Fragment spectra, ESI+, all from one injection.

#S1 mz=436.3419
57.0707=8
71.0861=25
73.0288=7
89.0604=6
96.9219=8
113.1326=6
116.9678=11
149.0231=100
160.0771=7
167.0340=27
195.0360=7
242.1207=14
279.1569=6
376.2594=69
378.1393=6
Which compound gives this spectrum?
Tentatively Diisononyl phthalate, CC(C)CCCCCCOC(=O)c1ccccc1C(=O)OCCCCCCC(C)C or a related isomer (C26H42O4, [M+NH4]+). Elutes at 21.4 min.
Peak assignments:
57.0707: C4H9+
71.0861: C5H11+
73.0288: C3H5O2+
113.1326: C8H17+
149.0231: C8H5O3+
160.0771: C10H10NO+
167.0340: C8H7O4+
Structure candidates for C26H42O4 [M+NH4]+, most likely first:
Diisononyl phthalate, CC(C)CCCCCCOC(=O)c1ccccc1C(=O)OCCCCCCC(C)C (0.52)
Dinonyl phthalate, CCCCCCCCCOC(=O)c1ccccc1C(=O)OCCCCCCCCC (0.04)
none of these (0.44)

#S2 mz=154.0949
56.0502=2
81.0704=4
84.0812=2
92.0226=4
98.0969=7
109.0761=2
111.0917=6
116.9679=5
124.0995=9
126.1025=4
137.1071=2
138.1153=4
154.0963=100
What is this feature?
The ion is C5H13N3NaO+. Another ion of the same compound would help confirm this. Elutes at 21.4 min.

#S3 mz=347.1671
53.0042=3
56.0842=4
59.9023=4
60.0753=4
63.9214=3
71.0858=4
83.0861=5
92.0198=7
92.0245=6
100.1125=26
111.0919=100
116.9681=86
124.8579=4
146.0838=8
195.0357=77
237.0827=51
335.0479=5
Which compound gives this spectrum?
Small ions: 111.0919 C6H11N2+, 100.1125 C6H14N+, 92.0245 C4H2N3+, 83.0861 C6H11+. No confident formula. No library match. Elutes at 21.2 min.

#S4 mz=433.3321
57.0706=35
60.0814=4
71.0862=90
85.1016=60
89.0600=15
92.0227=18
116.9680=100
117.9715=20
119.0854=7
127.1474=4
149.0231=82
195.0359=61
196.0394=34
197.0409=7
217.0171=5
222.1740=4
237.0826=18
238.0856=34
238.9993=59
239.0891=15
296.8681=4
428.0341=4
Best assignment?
The ion is C27H45O4+. Much of the strong signal is not assigned to this ion. Elutes at 21.2 min.

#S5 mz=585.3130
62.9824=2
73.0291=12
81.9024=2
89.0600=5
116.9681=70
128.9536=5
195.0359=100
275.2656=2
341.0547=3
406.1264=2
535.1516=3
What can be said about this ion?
Small ions: 89.0600 C4H9O2+, 73.0291 C3H5O2+. No confident formula. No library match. Elutes at 21.5 min.

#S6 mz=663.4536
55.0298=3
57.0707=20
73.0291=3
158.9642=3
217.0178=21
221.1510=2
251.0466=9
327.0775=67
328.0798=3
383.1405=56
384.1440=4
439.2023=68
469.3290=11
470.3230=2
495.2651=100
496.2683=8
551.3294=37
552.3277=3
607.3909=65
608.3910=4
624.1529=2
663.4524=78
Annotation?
The ion is C42H64O4P+. Elutes at 21.3 min.

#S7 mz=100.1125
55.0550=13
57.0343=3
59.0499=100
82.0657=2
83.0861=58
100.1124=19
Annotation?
The ion is C6H14N+. Much of the strong signal is not assigned to this ion. Elutes at 21.5 min.

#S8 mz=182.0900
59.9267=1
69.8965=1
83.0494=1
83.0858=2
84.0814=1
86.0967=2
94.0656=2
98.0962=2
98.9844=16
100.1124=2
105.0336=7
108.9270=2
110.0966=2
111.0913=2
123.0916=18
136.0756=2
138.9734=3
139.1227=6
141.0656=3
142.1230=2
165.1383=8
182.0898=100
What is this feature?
The ion is C6H13N3NaO2+. Another ion of the same compound would help confirm this. Elutes at 21.3 min.

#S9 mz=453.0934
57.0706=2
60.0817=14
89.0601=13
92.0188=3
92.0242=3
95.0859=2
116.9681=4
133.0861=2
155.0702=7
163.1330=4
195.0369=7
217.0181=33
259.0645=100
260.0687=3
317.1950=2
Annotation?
Small ions: 89.0601 C4H9O2+. Tentative formulas, best first: C14H23N4O9P2+, score 0.44. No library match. Elutes at 21.3 min.

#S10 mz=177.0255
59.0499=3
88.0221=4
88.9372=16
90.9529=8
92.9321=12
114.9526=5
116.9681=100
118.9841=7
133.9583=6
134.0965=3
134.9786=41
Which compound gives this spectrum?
Likely inorganic or metal-containing ion. Elutes at 21.3 min.

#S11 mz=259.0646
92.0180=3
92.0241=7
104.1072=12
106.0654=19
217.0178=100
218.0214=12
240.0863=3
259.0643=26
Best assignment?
Precursor loses C3H6 to 217.0178. Small ions: 106.0654 C7H8N+, 92.0241 C4H2N3+. No confident formula. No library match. Elutes at 21.5 min.

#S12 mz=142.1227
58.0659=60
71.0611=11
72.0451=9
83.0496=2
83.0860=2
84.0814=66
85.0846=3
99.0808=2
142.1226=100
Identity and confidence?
Likely formula C8H15NO ([M+H]+, ion C8H16NO+). Elutes at 21.3 min.
Peak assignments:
58.0659: C3H8N+ loss of C5H8O
72.0451: C3H6NO+ loss of C5H10
84.0814: C5H10N+ loss of C3H6O
142.1226: C8H16NO+ (precursor)

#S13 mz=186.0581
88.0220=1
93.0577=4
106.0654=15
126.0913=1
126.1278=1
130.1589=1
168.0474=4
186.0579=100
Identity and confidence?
Tentative composition C8H12NO2S+. Elutes at 21.2 min.
Peak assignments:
88.0220: C3H6NS+ loss of C5H6O2
93.0577: C6H7N+•
106.0654: C7H8N+ loss of CH4O2S
126.0913: C7H12NO+ loss of COS
168.0474: C8H10NOS+ loss of H2O
186.0579: C8H12NO2S+ (precursor)

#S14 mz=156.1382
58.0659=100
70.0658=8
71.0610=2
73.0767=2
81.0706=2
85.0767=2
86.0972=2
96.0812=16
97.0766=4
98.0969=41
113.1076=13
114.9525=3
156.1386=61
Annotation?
[M+H]+ of C9H17NO; best candidate, uncertain: Triacetonamine, CC1(C)CC(=O)CC(C)(C)N1. Elutes at 21.4 min.
Peak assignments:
58.0659: C3H8N+ loss of C6H10O
70.0658: C4H8N+ loss of C5H10O
96.0812: C6H10N+ loss of C3H8O
98.0969: C6H12N+ loss of C3H6O
156.1386: C9H18NO+ (precursor)
Structure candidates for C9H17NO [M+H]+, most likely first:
Triacetonamine, CC1(C)CC(=O)CC(C)(C)N1 (0.66)
none of these (0.34)

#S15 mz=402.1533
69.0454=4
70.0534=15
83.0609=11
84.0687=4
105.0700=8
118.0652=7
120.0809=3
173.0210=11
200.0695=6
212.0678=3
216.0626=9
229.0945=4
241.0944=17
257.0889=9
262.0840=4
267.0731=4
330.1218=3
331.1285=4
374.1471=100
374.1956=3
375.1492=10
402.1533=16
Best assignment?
Small ions: 118.0652 C8H8N+, 105.0700 C8H9+, 83.0609 C4H7N2+. No confident formula. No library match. Elutes at 21.2 min.

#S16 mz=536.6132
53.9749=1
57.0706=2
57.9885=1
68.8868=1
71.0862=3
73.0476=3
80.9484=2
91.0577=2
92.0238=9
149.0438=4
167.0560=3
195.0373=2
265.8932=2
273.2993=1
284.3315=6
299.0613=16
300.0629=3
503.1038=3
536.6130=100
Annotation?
Tentative composition C37H78N+. Elutes at 21.2 min.

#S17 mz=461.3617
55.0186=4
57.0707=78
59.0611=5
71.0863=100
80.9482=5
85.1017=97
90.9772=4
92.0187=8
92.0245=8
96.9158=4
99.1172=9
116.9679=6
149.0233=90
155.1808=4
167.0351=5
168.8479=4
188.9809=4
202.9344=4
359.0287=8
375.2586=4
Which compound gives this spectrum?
Tentatively CC(C)CCCCCCCCOC(=O)c1ccccc1C(=O)OCCCCCCCC(C)C or a related isomer (C29H48O4, [M+H]+). Elutes at 21.2 min.
Peak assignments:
55.0186: C3H3O+
57.0707: C4H9+
71.0863: C5H11+
85.1017: C6H13+
99.1172: C7H15+
149.0233: C8H5O3+
155.1808: C11H23+
167.0351: C8H7O4+
Structure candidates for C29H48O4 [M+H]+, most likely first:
CC(C)CCCCCCCCOC(=O)c1ccccc1C(=O)OCCCCCCCC(C)C (0.16)
1-O-decyl 2-O-undecyl benzene-1,2-dicarboxylate, CCCCCCCCCCCOC(=O)c1ccccc1C(=O)OCCCCCCCCCC (0.08)
CC(C)CCCCCCCCCCOC(=O)c1ccccc1C(=O)OCCCCCC(C)C (0.05)
1-O-decyl 2-O-(9-methyldecyl) benzene-1,2-dicarboxylate, CCCCCCCCCCOC(=O)c1ccccc1C(=O)OCCCCCCCCC(C)C (0.04)
2-O-(8-methylnonyl) 1-O-undecyl benzene-1,2-dicarboxylate, CCCCCCCCCCCOC(=O)c1ccccc1C(=O)OCCCCCCCC(C)C (0.03)
none of these (0.64)

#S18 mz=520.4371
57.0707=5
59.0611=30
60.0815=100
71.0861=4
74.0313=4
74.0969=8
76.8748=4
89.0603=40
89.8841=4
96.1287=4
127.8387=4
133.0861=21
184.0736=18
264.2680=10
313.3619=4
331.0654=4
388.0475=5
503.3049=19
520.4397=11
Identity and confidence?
Small ions: 133.0861 C6H13O3+, 89.0603 C4H9O2+, 74.0969 C4H12N+, 59.0611 C2H7N2+. Often a marker: 133.0861 (polyethylene glycol unit), 89.0603 (polyethylene glycol unit); isomers are possible. No confident formula. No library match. Elutes at 21.2 min.

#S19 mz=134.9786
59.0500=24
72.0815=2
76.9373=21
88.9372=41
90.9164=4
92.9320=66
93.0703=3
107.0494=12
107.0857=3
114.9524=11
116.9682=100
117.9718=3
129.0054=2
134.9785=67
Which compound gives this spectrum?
Likely inorganic or metal-containing ion. Elutes at 21.4 min.

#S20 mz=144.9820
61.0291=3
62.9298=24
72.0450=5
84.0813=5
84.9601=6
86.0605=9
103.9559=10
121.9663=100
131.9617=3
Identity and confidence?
Likely inorganic or metal-containing ion. Elutes at 21.4 min.

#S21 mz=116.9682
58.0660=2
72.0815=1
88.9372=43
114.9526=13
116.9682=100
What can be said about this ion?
Likely inorganic or metal-containing ion. Elutes at 21.3 min.

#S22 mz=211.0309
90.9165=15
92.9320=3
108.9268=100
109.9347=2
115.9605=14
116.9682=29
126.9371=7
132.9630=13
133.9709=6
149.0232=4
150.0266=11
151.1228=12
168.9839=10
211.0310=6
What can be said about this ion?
Likely inorganic or metal-containing ion. Elutes at 21.3 min.

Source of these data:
Organism or sample type: Homo sapiens
Mass spectrometer: Q-Exactive MS
Study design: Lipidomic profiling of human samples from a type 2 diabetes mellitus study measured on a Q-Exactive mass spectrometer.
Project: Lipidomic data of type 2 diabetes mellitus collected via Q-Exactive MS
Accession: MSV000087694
